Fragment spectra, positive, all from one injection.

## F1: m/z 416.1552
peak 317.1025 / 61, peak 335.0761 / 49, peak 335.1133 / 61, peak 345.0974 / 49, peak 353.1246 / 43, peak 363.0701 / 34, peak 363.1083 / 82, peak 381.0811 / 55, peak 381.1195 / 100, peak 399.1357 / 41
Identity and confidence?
C18H26NO10+; most likely C18H22O10 as [M+NH4]+. No structure assigned. RT 2.1 min.
Annotated peaks: m/z 317.1025 C17H17O6+ (CH9NO4 lost); m/z 335.0761 C16H15O8+ (C2H11NO2 lost); m/z 335.1133 C17H19O7+ (CH7NO3 lost); m/z 345.0974 C18H17O7+ (H9NO3 lost); m/z 363.1083 C18H19O8+ (2 H2O + NH3 lost)

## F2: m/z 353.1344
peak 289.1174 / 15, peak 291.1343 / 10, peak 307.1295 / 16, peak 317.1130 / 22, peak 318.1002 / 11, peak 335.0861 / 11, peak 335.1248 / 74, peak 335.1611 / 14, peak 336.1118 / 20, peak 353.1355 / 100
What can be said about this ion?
Best ion formula, uncertain: C16H21N2O7+. RT 1.9 min.
Annotated peaks: m/z 291.1343 C15H19N2O4+ (CH2O3 lost); m/z 307.1295 C15H19N2O5+ (CH2O2 lost); m/z 317.1130 C16H17N2O5+ (2 H2O lost); m/z 335.1248 C16H19N2O6+ (H2O lost); m/z 353.1355 C16H21N2O7+ precursor

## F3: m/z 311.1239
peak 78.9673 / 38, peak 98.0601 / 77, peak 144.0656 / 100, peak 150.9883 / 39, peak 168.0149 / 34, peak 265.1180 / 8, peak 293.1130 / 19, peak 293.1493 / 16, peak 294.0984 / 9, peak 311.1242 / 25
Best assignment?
C14H19N2O6+; most likely C14H18N2O6 as [M+H]+. No structure assigned. RT 2.4 min.
Annotated peaks: m/z 98.0601 C5H8NO+; m/z 144.0656 C6H10NO3+; m/z 265.1180 C13H17N2O4+ (CH2O2 lost); m/z 293.1130 C14H17N2O5+ (H2O lost); m/z 294.0984 C14H16NO6+ (NH3 lost); m/z 311.1242 C14H19N2O6+ precursor

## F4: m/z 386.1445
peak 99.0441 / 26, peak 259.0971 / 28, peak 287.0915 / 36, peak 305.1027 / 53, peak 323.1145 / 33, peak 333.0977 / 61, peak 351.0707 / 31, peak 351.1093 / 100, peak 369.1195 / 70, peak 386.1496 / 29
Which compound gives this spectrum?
C17H24NO9+; most likely C17H20O9 as [M+NH4]+. No structure assigned. RT 1.8 min.
Annotated peaks: m/z 99.0441 C5H7O2+; m/z 259.0971 C15H15O4+; m/z 287.0915 C16H15O5+ (CH9NO4 lost); m/z 305.1027 C16H17O6+ (CH7NO3 lost); m/z 333.0977 C17H17O7+ (2 H2O + NH3 lost)

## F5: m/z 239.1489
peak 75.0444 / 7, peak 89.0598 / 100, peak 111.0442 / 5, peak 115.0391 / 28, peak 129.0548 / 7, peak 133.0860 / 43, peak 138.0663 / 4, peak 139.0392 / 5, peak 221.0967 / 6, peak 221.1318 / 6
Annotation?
Tentative formulas, best first: C10H23O6+ 0.74. Top candidate: [M+H]+ of C10H22O6. Assuming C10H23O6+: assigned ions: 133.0860 C6H13O3+, 129.0548 C6H9O3+, 115.0391 C5H7O3+, 111.0442 C6H7O2+, 89.0598 C4H9O2+, 75.0444 C3H7O2+. RT 1.7 min.

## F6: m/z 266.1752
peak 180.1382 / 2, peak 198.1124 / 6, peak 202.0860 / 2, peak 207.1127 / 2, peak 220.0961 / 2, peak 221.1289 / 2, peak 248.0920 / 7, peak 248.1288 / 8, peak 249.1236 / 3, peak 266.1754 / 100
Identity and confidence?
Best ion formula, uncertain: C15H24NO3+. RT 2.4 min.

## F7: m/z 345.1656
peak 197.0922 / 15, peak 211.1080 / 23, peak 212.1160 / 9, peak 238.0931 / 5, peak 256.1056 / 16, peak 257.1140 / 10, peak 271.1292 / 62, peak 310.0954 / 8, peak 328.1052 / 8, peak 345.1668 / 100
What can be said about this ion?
C15H25N2O7+; most likely C15H24N2O7 as [M+H]+. No structure assigned. A better scan would help confirm this. RT 2.0 min.
Annotated peaks: m/z 197.0922 C9H13N2O3+; m/z 211.1080 C10H15N2O3+; m/z 212.1160 C10H16N2O3+•; m/z 238.0931 C8H16NO7+; m/z 256.1056 C11H16N2O5+•; m/z 257.1140 C11H17N2O5+ (C4H8O2 lost); m/z 271.1292 C12H19N2O5+ (C3H6O2 lost); m/z 345.1668 C15H25N2O7+ precursor

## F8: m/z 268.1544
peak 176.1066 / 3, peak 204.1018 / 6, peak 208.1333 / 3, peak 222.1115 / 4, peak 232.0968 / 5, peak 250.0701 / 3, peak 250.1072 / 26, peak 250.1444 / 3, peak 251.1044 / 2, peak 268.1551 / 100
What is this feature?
Composition C14H22NO4+; not identified further. RT 1.9 min.

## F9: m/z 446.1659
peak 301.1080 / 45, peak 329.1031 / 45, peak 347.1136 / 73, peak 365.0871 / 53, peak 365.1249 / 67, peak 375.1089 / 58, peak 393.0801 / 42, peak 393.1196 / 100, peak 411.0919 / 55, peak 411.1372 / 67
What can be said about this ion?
C19H28NO11+; most likely C19H24O11 as [M+NH4]+. No structure assigned. RT 2.5 min.

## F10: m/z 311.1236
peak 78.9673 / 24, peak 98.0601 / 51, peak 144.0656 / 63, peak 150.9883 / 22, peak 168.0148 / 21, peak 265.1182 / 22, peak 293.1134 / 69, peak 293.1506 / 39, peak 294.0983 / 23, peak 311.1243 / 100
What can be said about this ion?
C14H19N2O6+; most likely C14H18N2O6 as [M+H]+. No structure assigned. RT 2.0 min.
Annotated peaks: m/z 98.0601 C5H8NO+; m/z 144.0656 C6H10NO3+; m/z 265.1182 C13H17N2O4+ (CH2O2 lost); m/z 293.1134 C14H17N2O5+ (H2O lost); m/z 294.0983 C14H16NO6+ (NH3 lost); m/z 311.1243 C14H19N2O6+ precursor

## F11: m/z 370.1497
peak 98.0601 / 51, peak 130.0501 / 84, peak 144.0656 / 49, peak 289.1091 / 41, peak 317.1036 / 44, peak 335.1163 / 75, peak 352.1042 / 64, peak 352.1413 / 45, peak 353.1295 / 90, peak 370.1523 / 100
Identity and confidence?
Low-mass fragments fit 144.0656 C6H10NO3+, 130.0501 C5H8NO3+, 98.0601 C5H8NO+. RT 2.3 min.

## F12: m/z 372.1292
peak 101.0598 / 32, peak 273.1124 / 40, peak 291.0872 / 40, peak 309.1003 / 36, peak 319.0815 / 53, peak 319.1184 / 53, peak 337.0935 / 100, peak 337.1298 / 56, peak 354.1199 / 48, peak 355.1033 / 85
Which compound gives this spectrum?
Composition C16H22NO9+; not identified further. RT 1.9 min.
Annotated peaks: m/z 101.0598 C5H9O2+; m/z 291.0872 C15H15O6+ (CH7NO3 lost); m/z 319.0815 C16H15O7+ (2 H2O + NH3 lost); m/z 355.1033 C16H19O9+ (NH3 lost)

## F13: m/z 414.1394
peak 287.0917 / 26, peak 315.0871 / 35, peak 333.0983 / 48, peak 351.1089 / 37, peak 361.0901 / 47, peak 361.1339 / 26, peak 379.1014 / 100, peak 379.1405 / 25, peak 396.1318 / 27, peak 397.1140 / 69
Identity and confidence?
C18H24NO10+; most likely C18H20O10 as [M+NH4]+. No structure assigned. RT 1.9 min.
Annotated peaks: m/z 287.0917 C16H15O5+; m/z 315.0871 C17H15O6+ (CH9NO4 lost); m/z 397.1140 C18H21O10+ (NH3 lost)

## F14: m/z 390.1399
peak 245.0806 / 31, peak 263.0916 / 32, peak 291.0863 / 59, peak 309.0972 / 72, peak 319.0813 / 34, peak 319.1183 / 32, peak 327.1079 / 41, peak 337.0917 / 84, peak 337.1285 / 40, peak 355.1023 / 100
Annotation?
Mass differences fit H2O + NH3 to 355.1023. Tentative formulas, best first: C16H24NO10+ 0.67. Top candidate: [M+NH4]+ of C16H20O10. Assuming C16H24NO10+: peaks explained: 355.1023 C16H19O9+, 337.0917 C16H17O8+, 327.1079 C15H19O8+, 319.0813 C16H15O7+, 309.0972 C15H17O7+, 291.0863 C15H15O6+, 263.0916 C14H15O5+, 245.0806 C14H13O4+. RT 2.2 min.

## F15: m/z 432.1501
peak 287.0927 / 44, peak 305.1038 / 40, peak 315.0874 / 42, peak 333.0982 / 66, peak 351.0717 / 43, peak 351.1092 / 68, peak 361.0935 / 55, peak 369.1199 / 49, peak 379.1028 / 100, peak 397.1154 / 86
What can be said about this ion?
Composition C18H26NO11+; not identified further. RT 1.8 min.

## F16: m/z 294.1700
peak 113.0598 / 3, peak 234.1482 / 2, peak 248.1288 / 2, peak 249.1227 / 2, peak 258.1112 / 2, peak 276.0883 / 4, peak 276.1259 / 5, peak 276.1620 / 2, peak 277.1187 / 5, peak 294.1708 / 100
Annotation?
Best ion formula, uncertain: C16H24NO4+. RT 2.0 min.
Annotated peaks: m/z 113.0598 C6H9O2+; m/z 234.1482 C14H20NO2+ (C2H4O2 lost); m/z 248.1288 C14H18NO3+ (C2H6O lost); m/z 294.1708 C16H24NO4+ precursor

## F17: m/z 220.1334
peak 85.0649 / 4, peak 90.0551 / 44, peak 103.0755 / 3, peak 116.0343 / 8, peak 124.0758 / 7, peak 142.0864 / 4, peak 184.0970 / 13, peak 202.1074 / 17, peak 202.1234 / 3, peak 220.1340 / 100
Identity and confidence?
C13H18NO2+; most likely C13H17NO2 as [M+H]+. No structure assigned. RT 1.9 min.
Annotated peaks: m/z 85.0649 C5H9O+; m/z 90.0551 C3H8NO2+; m/z 103.0755 C5H11O2+; m/z 124.0758 C7H10NO+ (C6H8O lost); m/z 142.0864 C7H12NO2+ (C6H6 lost); m/z 202.1234 C13H16NO+ (H2O lost); m/z 220.1340 C13H18NO2+ precursor

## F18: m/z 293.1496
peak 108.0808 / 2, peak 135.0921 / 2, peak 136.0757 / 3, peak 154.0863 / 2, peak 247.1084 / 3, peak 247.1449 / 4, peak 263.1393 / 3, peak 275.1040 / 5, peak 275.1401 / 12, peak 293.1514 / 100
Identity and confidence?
C15H21N2O4+; most likely C15H20N2O4 as [M+H]+. No structure assigned. A better scan would help confirm this. RT 2.5 min.
Annotated peaks: m/z 108.0808 C7H10N+; m/z 135.0921 C8H11N2+; m/z 136.0757 C8H10NO+; m/z 154.0863 C8H12NO2+; m/z 247.1084 C13H15N2O3+ (C2H6O lost); m/z 247.1449 C14H19N2O2+ (CH2O2 lost); m/z 263.1393 C14H19N2O3+ (CH2O lost); m/z 275.1401 C15H19N2O3+ (H2O lost); m/z 293.1514 C15H21N2O4+ precursor

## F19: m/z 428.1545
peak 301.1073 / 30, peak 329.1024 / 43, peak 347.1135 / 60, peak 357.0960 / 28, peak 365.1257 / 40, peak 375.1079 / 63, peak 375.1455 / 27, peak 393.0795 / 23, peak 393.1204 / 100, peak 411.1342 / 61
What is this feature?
Composition C19H26NO10+; not identified further. RT 2.5 min.
Annotated peaks: m/z 301.1073 C17H17O5+; m/z 329.1024 C18H17O6+ (CH9NO4 lost); m/z 347.1135 C18H19O7+ (CH7NO3 lost); m/z 375.1079 C19H19O8+ (2 H2O + NH3 lost)

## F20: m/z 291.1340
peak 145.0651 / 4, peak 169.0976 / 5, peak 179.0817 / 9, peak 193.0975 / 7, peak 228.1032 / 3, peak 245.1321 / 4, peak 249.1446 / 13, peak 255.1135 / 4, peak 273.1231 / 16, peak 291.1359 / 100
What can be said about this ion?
C15H19N2O4+; most likely C15H18N2O4 as [M+H]+. No structure assigned. RT 1.9 min.
Annotated peaks: m/z 145.0651 C10H9O+; m/z 169.0976 C8H13N2O2+; m/z 179.0817 C9H11N2O2+; m/z 193.0975 C10H13N2O2+ (C5H6O2 lost); m/z 255.1135 C15H15N2O2+ (2 H2O lost); m/z 273.1231 C15H17N2O3+ (H2O lost); m/z 291.1359 C15H19N2O4+ precursor

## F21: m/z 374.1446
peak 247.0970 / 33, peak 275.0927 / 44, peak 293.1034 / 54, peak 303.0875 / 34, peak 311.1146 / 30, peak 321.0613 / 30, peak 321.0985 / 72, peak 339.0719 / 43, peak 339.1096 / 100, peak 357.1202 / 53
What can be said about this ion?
C16H24NO9+; most likely C16H20O9 as [M+NH4]+. No structure assigned. RT 1.8 min.

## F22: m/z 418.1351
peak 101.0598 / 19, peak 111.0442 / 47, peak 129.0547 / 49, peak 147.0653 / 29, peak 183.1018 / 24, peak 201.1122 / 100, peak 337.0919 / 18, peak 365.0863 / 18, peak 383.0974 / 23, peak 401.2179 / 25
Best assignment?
Best ion formula, uncertain: C17H24NO11+. RT 2.3 min.
Annotated peaks: m/z 101.0598 C5H9O2+; m/z 111.0442 C6H7O2+; m/z 129.0547 C6H9O3+; m/z 147.0653 C6H11O4+; m/z 183.1018 C10H15O3+; m/z 201.1122 C10H17O4+; m/z 337.0919 C16H17O8+ (CH7NO3 lost); m/z 365.0863 C17H17O9+ (2 H2O + NH3 lost); m/z 383.0974 C17H19O10+ (H2O + NH3 lost)

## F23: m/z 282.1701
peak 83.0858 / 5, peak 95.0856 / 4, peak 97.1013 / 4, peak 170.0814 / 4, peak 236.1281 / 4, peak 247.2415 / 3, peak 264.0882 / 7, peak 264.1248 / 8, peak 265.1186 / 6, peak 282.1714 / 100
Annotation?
Best ion formula, uncertain: C15H24NO4+. RT 2.0 min.
Annotated peaks: m/z 83.0858 C6H11+; m/z 95.0856 C7H11+; m/z 97.1013 C7H13+; m/z 170.0814 C8H12NO3+; m/z 236.1281 C13H18NO3+ (C2H6O lost); m/z 282.1714 C15H24NO4+ precursor

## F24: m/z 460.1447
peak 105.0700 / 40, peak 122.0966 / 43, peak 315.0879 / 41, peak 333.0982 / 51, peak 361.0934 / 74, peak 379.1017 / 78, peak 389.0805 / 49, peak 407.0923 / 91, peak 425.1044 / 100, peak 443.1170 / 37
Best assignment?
Composition C19H26NO12+; not identified further. A better scan would help confirm this. RT 2.0 min.

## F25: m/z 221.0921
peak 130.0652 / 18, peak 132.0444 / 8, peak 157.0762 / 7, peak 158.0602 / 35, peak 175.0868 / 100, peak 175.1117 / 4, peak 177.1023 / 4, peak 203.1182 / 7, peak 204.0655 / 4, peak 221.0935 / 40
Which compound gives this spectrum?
Tentatively Oxindolylalanine, NC(CC1C(=O)Nc2ccccc21)C(=O)O (C11H12N2O3, [M+H]+). RT 1.8 min.
Ranked candidates for C11H12N2O3 [M+H]+: Oxindolylalanine, NC(CC1C(=O)Nc2ccccc21)C(=O)O, p=0.62; O=C(O)C1CC2c3ccccc3NOC2N1, p=0.04; 2-(3-amino-2-oxo-3,4-dihydro-1H-quinolin-4-yl)acetic acid, NC1C(=O)Nc2ccccc2C1CC(=O)O, p=0.04; O=C(O)C1CC2(O)c3ccccc3NC2N1, p=0.03; something else, p=0.27
Annotated peaks: m/z 130.0652 C9H8N+ (C2H5NO3 lost); m/z 132.0444 C8H6NO+ (C3H7NO2 lost); m/z 157.0762 C10H9N2+ (CH2O2 + H2O lost); m/z 158.0602 C10H8NO+ (CH5NO2 lost); m/z 175.0868 C10H11N2O+ (CH2O2 lost); m/z 177.1023 C10H13N2O+ (CO2 lost); m/z 204.0655 C11H10NO3+ (NH3 lost); m/z 221.0935 C11H13N2O3+ precursor

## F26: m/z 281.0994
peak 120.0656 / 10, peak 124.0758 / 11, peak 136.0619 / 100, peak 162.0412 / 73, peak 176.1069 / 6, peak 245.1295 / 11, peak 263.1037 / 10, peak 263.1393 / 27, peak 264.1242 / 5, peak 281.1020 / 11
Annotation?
Tentatively 3-hydroxy-2-(7H-purin-6-ylcarbamoylamino)butanoic acid, CC(O)C(NC(=O)Nc1ncnc2nc[nH]c12)C(=O)O (C10H12N6O4, [M+H]+). RT 2.5 min.
Ranked candidates for C10H12N6O4 [M+H]+: 3-hydroxy-2-(7H-purin-6-ylcarbamoylamino)butanoic acid, CC(O)C(NC(=O)Nc1ncnc2nc[nH]c12)C(=O)O, p=0.61; something else, p=0.39
Annotated peaks: m/z 120.0656 C4H10NO3+; m/z 124.0758 C7H10NO+; m/z 136.0619 C5H6N5+; m/z 162.0412 C6H4N5O+; m/z 281.1020 C10H13N6O4+ precursor

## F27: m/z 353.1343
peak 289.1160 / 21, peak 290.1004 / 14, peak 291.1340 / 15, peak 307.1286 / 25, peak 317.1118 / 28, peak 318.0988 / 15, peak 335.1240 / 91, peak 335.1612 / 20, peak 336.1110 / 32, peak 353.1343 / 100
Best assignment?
Best ion formula, uncertain: C16H21N2O7+. RT 2.3 min.
Annotated peaks: m/z 289.1160 C12H19NO7+•; m/z 291.1340 C15H19N2O4+ (CH2O3 lost); m/z 307.1286 C15H19N2O5+ (CH2O2 lost); m/z 335.1240 C16H19N2O6+ (H2O lost); m/z 353.1343 C16H21N2O7+ precursor

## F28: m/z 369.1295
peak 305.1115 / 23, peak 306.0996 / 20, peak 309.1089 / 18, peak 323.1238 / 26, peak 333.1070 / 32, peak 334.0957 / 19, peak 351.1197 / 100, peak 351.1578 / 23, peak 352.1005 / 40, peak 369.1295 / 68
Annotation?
Composition C16H21N2O8+; not identified further. A better scan would help confirm this. RT 1.8 min.
Annotated peaks: m/z 305.1115 C12H19NO8+•; m/z 309.1089 C14H17N2O6+ (C2H4O2 lost); m/z 323.1238 C15H19N2O6+ (CH2O2 lost); m/z 351.1197 C16H19N2O7+ (H2O lost); m/z 369.1295 C16H21N2O8+ precursor

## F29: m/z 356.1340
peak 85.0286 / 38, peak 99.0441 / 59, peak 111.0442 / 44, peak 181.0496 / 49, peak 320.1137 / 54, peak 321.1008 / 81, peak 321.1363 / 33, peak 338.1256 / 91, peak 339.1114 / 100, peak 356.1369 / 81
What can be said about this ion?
Mass differences fit 2 H2O to 320.1137. Low-mass fragments fit 111.0442 C6H7O2+, 99.0441 C5H7O2+, 85.0286 C4H5O2+. RT 2.3 min.

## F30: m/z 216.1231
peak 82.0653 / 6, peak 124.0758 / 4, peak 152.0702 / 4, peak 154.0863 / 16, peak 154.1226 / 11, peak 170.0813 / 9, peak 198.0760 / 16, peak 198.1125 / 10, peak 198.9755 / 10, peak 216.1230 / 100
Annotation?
C10H18NO4+; most likely C10H17NO4 as [M+H]+. No structure assigned. RT 2.3 min.
Annotated peaks: m/z 82.0653 C5H8N+; m/z 124.0758 C7H10NO+ (C3H8O3 lost); m/z 152.0702 C8H10NO2+ (C2H8O2 lost); m/z 154.0863 C8H12NO2+ (C2H6O2 lost); m/z 154.1226 C9H16NO+ (CH2O3 lost); m/z 170.0813 C8H12NO3+ (C2H6O lost); m/z 198.1125 C10H16NO3+ (H2O lost); m/z 216.1230 C10H18NO4+ precursor

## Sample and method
Source given for the study: environmental samples
Mass spectrometer: Q Exactive
Study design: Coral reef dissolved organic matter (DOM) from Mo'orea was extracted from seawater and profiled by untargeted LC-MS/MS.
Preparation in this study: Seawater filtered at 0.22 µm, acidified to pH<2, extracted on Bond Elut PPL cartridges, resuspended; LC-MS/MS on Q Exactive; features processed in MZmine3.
Material: seawater DOM (PPL extract)
Setting: coral reef, Mo'orea
Method: Q Exactive LC-MS/MS, PPL extract
Study: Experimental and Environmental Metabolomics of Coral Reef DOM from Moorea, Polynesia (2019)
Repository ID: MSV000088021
